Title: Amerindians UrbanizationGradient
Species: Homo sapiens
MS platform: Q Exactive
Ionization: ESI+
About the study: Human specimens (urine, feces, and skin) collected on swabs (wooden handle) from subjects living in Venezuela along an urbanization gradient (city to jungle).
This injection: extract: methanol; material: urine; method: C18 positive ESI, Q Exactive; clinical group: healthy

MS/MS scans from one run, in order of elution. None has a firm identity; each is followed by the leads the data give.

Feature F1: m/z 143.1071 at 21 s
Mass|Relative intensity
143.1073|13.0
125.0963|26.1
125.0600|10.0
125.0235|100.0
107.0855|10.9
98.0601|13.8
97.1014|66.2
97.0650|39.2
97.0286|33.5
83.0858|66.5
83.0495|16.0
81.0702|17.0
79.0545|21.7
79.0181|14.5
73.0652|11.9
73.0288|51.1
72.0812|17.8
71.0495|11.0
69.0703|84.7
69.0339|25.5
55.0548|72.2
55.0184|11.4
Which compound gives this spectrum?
Likely formula C8H14O2 ([M+H]+, ion C8H15O2+).
Annotated peaks: m/z 55.0184 C3H3O+ loss of C5H12O; m/z 55.0548 C4H7+ loss of C4H8O2; m/z 69.0339 C4H5O+ loss of C4H10O; m/z 69.0703 C5H9+ loss of C3H6O2; m/z 71.0495 C4H7O+ loss of C4H8O; m/z 73.0288 C3H5O2+ loss of C5H10; m/z 73.0652 C4H9O+ loss of C4H6O; m/z 79.0545 C6H7+ loss of C2H8O2; m/z 81.0702 C6H9+ loss of C2H6O2; m/z 83.0495 C5H7O+ loss of C3H8O; m/z 83.0858 C6H11+ loss of C2H4O2; m/z 97.0650 C6H9O+ loss of C2H6O; m/z 97.1014 C7H13+ loss of CH2O2; m/z 107.0855 C8H11+ loss of 2 H2O; m/z 125.0963 C8H13O+ loss of H2O; m/z 143.1073 C8H15O2+ precursor

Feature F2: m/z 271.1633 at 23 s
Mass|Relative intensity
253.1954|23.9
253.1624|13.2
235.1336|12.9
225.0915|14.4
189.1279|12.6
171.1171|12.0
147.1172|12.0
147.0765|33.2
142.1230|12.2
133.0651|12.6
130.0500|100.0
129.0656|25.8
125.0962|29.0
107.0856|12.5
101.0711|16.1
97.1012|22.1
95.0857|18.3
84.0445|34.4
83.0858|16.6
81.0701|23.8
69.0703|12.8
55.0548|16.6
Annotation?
Fragments with one fitting formula: 147.0765 C5H11N2O3+, 142.1230 C8H16NO+, 129.0656 C5H9N2O2+, 101.0711 C4H9N2O+, 97.1012 C7H13+, 83.0858 C6H11+, 69.0703 C5H9+, 55.0548 C4H7+. Formula: undetermined. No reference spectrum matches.

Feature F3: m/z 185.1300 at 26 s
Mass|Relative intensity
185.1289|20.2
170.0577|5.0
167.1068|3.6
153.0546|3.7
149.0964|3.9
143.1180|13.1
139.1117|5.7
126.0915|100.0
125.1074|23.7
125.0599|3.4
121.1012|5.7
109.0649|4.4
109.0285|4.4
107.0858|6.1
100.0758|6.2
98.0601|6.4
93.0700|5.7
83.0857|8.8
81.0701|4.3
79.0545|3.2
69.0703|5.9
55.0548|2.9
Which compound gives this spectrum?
Fragments with one fitting formula: 143.1180 C7H15N2O+, 126.0915 C7H12NO+, 125.1074 C7H13N2+, 121.1012 C9H13+, 107.0858 C8H11+, 100.0758 C5H10NO+, 93.0700 C7H9+, 83.0857 C6H11+, 69.0703 C5H9+. Formula: undetermined. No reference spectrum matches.

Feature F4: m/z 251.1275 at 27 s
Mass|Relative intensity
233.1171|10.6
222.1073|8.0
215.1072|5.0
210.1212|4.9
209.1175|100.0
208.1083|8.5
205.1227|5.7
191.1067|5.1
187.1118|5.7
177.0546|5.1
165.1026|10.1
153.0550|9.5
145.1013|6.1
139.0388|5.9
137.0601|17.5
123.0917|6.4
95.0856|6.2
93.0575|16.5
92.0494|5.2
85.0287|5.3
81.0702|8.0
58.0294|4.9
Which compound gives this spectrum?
Likely magnesium adduct ion: MgC14H17N3+.

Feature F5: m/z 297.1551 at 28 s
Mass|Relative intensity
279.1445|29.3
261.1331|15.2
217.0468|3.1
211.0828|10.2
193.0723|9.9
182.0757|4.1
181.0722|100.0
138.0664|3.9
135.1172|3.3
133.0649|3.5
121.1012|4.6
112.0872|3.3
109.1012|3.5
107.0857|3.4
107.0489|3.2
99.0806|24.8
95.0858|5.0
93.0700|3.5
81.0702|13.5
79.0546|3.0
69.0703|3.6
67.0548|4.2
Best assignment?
Likely formula C13H20N4O4 ([M+H]+, ion C13H21N4O4+).
Candidates for C13H20N4O4 [M+H]+, with the chance of each: 14% 1-(5,6-dihydroxyhexyl)-3,7-dimethylpurine-2,6-dione, Cn1cnc2c1c(=O)n(CCCCC(O)CO)c(=O)n2C; 5% 1-(4,5-dihydroxyhexyl)-3,7-dimethylpurine-2,6-dione, CC(O)C(O)CCCn1c(=O)c2c(ncn2C)n(C)c1=O; 81% none of these
Annotated peaks: m/z 67.0548 C5H7+; m/z 81.0702 C6H9+; m/z 95.0858 C7H11+; m/z 99.0806 C6H11O+; m/z 121.1012 C9H13+; m/z 181.0722 C7H9N4O2+; m/z 193.0723 C8H9N4O2+; m/z 211.0828 C8H11N4O3+ loss of C5H10O; m/z 279.1445 C13H19N4O3+ loss of H2O

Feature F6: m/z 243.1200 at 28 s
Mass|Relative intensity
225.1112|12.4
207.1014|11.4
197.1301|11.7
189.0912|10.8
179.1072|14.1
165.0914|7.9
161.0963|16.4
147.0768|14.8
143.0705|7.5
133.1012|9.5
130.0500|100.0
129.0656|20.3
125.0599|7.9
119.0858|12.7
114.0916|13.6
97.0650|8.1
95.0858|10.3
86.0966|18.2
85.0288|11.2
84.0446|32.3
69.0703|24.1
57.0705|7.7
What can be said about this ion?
Fragments with one fitting formula: 133.1012 C10H13+, 119.0858 C9H11+, 114.0916 C6H12NO+, 86.0966 C5H12N+, 84.0446 C4H6NO+, 69.0703 C5H9+, 57.0705 C4H9+. Commonly read as 86.0966 (leucine or isoleucine immonium), 84.0446 (glutamate or glutamine fragment), though other structures fit. Formula: undetermined. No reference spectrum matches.

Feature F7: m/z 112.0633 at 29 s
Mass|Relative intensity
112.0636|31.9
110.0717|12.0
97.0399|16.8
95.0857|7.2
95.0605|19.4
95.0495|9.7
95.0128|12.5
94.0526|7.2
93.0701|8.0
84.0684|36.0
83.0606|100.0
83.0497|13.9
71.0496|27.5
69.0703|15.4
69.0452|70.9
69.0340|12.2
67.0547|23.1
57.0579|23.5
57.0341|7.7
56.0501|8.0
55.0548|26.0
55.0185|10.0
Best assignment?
Losses from the precursor: CO to 84.0684. Fragments with one fitting formula: 97.0399 C4H5N2O+, 95.0605 C5H7N2+, 83.0606 C4H7N2+, 83.0497 C5H7O+, 71.0496 C4H7O+, 69.0452 C3H5N2+, 69.0340 C4H5O+, 67.0547 C5H7+, 57.0341 C3H5O+, 56.0501 C3H6N+, 55.0548 C4H7+, 55.0185 C3H3O+. Formula: undetermined. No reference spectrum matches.

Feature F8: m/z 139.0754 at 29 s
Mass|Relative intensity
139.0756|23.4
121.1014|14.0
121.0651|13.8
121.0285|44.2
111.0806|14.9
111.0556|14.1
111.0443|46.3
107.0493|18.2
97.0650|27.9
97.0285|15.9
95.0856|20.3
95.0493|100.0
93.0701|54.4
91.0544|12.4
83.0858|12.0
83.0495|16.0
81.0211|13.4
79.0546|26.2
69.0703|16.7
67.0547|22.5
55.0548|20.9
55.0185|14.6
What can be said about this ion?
Likely formula C8H10O2 ([M+H]+, ion C8H11O2+).
Annotated peaks: m/z 55.0185 C3H3O+ loss of C5H8O; m/z 55.0548 C4H7+ loss of C4H4O2; m/z 67.0547 C5H7+ loss of C3H4O2; m/z 69.0703 C5H9+ loss of C3H2O2; m/z 79.0546 C6H7+ loss of C2H4O2; m/z 83.0495 C5H7O+ loss of C3H4O; m/z 83.0858 C6H11+ loss of C2O2; m/z 91.0544 C7H7+ loss of CH4O2; m/z 93.0701 C7H9+ loss of CH2O2; m/z 95.0493 C6H7O+ loss of C2H4O; m/z 95.0856 C7H11+ loss of CO2; m/z 97.0285 C5H5O2+ loss of C3H6; m/z 97.0650 C6H9O+ loss of C2H2O; m/z 107.0493 C7H7O+ loss of CH4O; m/z 111.0443 C6H7O2+ loss of C2H4; m/z 111.0806 C7H11O+ loss of CO; m/z 121.0651 C8H9O+ loss of H2O; m/z 139.0756 C8H11O2+ precursor

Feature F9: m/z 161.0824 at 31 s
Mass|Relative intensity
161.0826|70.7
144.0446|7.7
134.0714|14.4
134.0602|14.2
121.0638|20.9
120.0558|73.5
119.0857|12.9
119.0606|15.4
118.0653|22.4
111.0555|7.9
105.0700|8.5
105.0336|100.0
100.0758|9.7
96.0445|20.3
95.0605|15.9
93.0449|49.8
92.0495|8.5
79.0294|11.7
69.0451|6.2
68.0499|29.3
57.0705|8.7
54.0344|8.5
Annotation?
Tentative composition C8H9N4+.
Annotated peaks: m/z 54.0344 C3H4N+; m/z 68.0499 C4H6N+ loss of C4H3N3; m/z 69.0451 C3H5N2+ loss of C5H4N2; m/z 79.0294 C4H3N2+ loss of C4H6N2; m/z 92.0495 C6H6N+ loss of C2H3N3; m/z 93.0449 C5H5N2+ loss of C3H4N2; m/z 95.0605 C5H7N2+ loss of C3H2N2; m/z 119.0606 C7H7N2+ loss of CH2N2; m/z 120.0558 C6H6N3+ loss of C2H3N; m/z 121.0638 C6H7N3+•; m/z 134.0714 C7H8N3+ loss of HCN; m/z 161.0826 C8H9N4+ precursor

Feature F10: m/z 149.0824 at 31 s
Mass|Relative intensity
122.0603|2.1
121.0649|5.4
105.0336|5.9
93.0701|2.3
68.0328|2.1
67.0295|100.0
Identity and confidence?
Fragments with one fitting formula: 121.0649 C8H9O+, 67.0295 C3H3N2+. Formula candidates: C7H9N4+ (39% of fragment height). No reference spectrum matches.

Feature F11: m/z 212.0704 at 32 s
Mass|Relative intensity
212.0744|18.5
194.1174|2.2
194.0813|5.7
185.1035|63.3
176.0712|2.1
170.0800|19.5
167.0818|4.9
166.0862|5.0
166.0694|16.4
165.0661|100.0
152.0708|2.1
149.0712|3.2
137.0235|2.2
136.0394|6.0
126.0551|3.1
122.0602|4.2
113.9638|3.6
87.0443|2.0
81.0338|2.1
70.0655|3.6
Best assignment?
Tentative composition C13H10NO2+. A better scan would help confirm this. Some main peaks are unassigned, so the spectrum may be mixed.

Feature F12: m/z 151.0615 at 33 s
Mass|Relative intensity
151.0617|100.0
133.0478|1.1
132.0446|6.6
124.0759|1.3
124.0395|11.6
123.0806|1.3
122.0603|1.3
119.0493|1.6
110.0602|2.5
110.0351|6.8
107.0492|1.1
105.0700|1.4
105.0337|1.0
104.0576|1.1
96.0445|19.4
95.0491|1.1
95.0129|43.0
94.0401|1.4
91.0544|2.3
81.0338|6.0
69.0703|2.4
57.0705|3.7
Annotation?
Ion formula C6H7N4O+; adduct and structure open. A better scan would help confirm this.

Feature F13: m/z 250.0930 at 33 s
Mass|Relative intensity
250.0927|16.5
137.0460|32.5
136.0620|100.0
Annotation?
Likely formula C10H11N5O3 ([M+H]+, ion C10H12N5O3+).
Candidates for C10H11N5O3 [M+H]+, with the chance of each: 11% Nc1ncnc2c1ncn2C1OC(CO)C2OC21; 7% Nc1ncnc2c1ncn2C1C=C(O)C(CO)O1 (in silico); 6% Nc1ncnc2c1ncn2C1OC(CO)=CC1O; 3% 2-(6-aminopurin-9-yl)-5-methylideneoxolane-3,4-diol, C=C1OC(n2cnc3c(N)ncnc32)C(O)C1O; 73% none of these
Annotated peaks: m/z 136.0620 C5H6N5+; m/z 137.0460 C5H5N4O+; m/z 250.0927 C10H12N5O3+ precursor

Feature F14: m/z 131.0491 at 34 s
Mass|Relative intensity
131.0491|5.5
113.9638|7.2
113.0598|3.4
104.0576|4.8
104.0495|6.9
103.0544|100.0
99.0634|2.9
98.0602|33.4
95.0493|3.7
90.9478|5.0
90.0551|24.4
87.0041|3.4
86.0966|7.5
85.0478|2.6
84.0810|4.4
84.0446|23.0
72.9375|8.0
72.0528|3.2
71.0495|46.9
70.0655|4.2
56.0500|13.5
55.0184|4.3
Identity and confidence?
Ion formula C9H7O+; adduct and structure open.

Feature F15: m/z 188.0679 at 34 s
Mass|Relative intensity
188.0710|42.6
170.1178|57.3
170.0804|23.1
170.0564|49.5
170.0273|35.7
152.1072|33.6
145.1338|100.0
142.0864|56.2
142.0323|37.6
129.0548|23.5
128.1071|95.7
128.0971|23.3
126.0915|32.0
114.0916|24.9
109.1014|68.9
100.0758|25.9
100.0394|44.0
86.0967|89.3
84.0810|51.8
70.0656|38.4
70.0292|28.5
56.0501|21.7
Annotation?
Tentative composition C9H11NNaO2+. Another ion of the same compound would help confirm this. Some main peaks are unassigned, so the spectrum may be mixed.

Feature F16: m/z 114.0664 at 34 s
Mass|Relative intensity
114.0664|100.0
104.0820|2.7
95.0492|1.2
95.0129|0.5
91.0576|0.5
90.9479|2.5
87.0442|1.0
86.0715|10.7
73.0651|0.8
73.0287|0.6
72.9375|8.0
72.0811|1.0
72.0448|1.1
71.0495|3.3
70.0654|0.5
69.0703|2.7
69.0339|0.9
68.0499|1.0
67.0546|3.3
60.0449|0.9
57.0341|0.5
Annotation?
Likely formula C4H7N3O ([M+H]+, ion C4H8N3O+).

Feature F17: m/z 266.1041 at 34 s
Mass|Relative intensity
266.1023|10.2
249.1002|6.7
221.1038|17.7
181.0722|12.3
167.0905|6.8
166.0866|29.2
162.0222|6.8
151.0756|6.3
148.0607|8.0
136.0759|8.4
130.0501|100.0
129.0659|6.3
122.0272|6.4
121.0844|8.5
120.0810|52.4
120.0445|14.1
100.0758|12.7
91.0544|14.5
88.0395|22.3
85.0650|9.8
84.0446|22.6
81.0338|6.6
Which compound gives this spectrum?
Likely formula C13H15NO5 ([M+H]+, ion C13H16NO5+).
Annotated peaks: m/z 81.0338 C5H5O+; m/z 84.0446 C4H6NO+; m/z 85.0650 C5H9O+; m/z 88.0395 C3H6NO2+; m/z 91.0544 C7H7+; m/z 100.0758 C5H10NO+; m/z 120.0445 C7H6NO+; m/z 120.0810 C8H10N+; m/z 130.0501 C5H8NO3+; m/z 136.0759 C8H10NO+; m/z 148.0607 C5H10NO4+; m/z 151.0756 C9H11O2+; m/z 166.0866 C9H12NO2+; m/z 266.1023 C13H16NO5+ precursor

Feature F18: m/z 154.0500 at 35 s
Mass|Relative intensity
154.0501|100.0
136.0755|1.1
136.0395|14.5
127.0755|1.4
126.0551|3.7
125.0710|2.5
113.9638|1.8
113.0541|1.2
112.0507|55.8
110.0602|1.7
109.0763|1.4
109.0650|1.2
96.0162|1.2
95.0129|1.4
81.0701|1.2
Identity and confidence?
Likely formula C7H7NO3 ([M+H]+, ion C7H8NO3+).

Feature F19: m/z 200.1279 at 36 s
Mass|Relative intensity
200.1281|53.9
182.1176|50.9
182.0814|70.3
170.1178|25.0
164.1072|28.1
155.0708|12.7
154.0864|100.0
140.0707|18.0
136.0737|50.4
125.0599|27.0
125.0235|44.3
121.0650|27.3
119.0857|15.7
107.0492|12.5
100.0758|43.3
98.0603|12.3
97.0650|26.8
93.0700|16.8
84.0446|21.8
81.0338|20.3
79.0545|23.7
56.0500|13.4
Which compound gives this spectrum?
Tentative composition C10H18NO3+.
Annotated peaks: m/z 56.0500 C3H6N+; m/z 79.0545 C6H7+; m/z 81.0338 C5H5O+; m/z 84.0446 C4H6NO+; m/z 93.0700 C7H9+; m/z 97.0650 C6H9O+; m/z 98.0603 C5H8NO+; m/z 100.0758 C5H10NO+; m/z 107.0492 C7H7O+ loss of C3H11NO2; m/z 119.0857 C9H11+ loss of CH7NO3; m/z 121.0650 C8H9O+ loss of C2H9NO2; m/z 125.0599 C7H9O2+ loss of C3H9NO; m/z 140.0707 C7H10NO2+ loss of C3H8O; m/z 154.0864 C8H12NO2+ loss of C2H6O; m/z 155.0708 C8H11O3+ loss of C2H7N; m/z 164.1072 C10H14NO+ loss of 2 H2O; m/z 170.1178 C9H16NO2+ loss of CH2O; m/z 182.1176 C10H16NO2+ loss of H2O; m/z 200.1281 C10H18NO3+ precursor

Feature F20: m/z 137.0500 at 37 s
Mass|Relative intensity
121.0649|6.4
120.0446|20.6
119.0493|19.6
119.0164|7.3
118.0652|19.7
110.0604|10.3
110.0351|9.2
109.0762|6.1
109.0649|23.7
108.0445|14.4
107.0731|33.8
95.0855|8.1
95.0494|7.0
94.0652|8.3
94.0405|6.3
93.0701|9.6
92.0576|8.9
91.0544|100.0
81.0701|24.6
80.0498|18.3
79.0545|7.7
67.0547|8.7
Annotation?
Formula: undetermined. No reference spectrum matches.

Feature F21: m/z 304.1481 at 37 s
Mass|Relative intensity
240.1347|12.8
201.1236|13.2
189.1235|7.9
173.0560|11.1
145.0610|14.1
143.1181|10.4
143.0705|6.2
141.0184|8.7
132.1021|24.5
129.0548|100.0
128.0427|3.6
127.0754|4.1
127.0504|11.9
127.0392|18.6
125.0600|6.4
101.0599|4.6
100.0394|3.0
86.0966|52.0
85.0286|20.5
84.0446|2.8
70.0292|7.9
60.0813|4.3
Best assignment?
Fragments with one fitting formula: 143.1181 C7H15N2O+, 132.1021 C6H14NO2+, 86.0966 C5H12N+, 85.0286 C4H5O2+, 70.0292 C3H4NO+. Commonly read as 86.0966 (leucine or isoleucine immonium), 85.0286 (the acylcarnitine marker), though other structures fit. Formula: undetermined. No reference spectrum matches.

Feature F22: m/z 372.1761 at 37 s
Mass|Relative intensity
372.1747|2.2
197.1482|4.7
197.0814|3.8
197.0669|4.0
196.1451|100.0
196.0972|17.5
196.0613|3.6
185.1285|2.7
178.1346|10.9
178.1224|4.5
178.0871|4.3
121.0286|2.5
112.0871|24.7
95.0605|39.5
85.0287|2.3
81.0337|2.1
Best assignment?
Losses from the precursor: C6H8O6 to 196.1451. Fragments with one fitting formula: 112.0871 C5H10N3+, 95.0605 C5H7N2+. Formula candidates: C16H26N3O7+ (90% of fragment height). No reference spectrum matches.
